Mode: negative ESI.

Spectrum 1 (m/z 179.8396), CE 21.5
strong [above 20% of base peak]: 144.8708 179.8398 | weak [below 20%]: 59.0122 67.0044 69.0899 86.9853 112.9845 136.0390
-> Likely inorganic or metal-containing ion. (p = 0.80). tR 2011 s.

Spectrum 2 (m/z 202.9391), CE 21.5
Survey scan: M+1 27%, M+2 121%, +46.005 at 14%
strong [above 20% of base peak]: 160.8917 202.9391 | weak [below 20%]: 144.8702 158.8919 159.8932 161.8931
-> Likely inorganic or metal-containing ion. (p = 0.80). tR 2012 s.

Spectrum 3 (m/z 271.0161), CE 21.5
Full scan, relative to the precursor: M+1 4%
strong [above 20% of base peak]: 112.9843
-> Likely inorganic or metal-containing ion. This scan alone may not settle the call. (p = 0.78). tR 2013 s.

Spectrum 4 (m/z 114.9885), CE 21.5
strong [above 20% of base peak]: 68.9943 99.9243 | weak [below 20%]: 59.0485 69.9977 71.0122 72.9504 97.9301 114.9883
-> Likely inorganic or metal-containing ion. This scan alone may not settle the call. (p = 0.78). tR 2014 s.

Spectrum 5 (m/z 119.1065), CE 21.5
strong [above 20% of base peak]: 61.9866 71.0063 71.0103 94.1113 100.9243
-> Likely inorganic or metal-containing ion. This scan alone may not settle the call. (p = 0.78) The spectrum may be mixed. tR 2014 s.

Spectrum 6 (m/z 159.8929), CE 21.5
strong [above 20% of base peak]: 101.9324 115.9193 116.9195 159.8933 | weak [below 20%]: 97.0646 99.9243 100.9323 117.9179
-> Likely inorganic or metal-containing ion. (p = 0.80) The spectrum may be mixed. tR 2014 s.

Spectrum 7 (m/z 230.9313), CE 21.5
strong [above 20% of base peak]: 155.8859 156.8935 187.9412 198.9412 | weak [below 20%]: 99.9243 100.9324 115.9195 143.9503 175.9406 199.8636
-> Likely inorganic or metal-containing ion. (p = 0.80). tR 2015 s.

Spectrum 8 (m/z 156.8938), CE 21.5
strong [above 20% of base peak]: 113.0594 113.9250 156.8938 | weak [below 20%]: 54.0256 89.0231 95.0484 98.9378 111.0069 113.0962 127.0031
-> Likely inorganic or metal-containing ion. (p = 0.80) The spectrum may be mixed. tR 2016 s.

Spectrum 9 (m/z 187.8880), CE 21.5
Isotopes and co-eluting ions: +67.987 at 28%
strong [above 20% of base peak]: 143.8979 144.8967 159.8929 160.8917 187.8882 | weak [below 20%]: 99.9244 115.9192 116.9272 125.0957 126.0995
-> Likely inorganic or metal-containing ion. (p = 0.80). tR 2016 s.

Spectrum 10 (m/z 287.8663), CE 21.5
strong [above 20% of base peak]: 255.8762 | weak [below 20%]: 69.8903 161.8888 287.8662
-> Likely inorganic or metal-containing ion. This scan alone may not settle the call. (p = 0.78). tR 2017 s.

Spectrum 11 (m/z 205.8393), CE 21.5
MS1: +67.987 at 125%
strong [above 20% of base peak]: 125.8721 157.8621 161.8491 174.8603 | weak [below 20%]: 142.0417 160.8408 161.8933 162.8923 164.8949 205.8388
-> Likely inorganic or metal-containing ion. (p = 0.80). tR 2017 s.

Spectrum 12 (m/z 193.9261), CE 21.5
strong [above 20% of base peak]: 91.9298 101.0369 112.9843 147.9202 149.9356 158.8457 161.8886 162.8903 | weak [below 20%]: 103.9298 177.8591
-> Likely inorganic or metal-containing ion. (p = 0.80) The spectrum may be mixed. tR 2017 s.

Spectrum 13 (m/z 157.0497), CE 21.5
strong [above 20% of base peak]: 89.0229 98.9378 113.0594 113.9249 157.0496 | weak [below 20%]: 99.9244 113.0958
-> Likely inorganic or metal-containing ion. This scan alone may not settle the call. (p = 0.78) The spectrum may be mixed. tR 2017 s.

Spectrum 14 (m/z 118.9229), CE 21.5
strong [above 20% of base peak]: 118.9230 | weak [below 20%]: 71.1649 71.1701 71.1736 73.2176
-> Likely inorganic or metal-containing ion. This scan alone may not settle the call. (p = 0.78) The spectrum may be mixed. tR 2018 s.

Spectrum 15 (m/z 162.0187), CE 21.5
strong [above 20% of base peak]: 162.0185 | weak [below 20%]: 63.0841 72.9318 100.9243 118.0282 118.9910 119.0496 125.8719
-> Likely inorganic or metal-containing ion. This scan alone may not settle the call. (p = 0.78). tR 2019 s.

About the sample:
Species: Solanum lycopersicum
Instrument: Thermo Q Exactive Plus Orbitrap
Preparation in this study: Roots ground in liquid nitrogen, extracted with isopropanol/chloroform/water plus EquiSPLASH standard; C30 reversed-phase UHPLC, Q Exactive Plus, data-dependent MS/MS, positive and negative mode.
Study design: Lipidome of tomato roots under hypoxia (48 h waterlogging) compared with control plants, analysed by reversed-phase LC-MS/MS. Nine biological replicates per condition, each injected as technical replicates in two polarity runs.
Material: roots
Extract: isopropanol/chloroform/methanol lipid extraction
Strain: Moneymaker
Method: C30 reversed phase, negative mode
Treatment: hypoxia (48 h waterlogging)
Project: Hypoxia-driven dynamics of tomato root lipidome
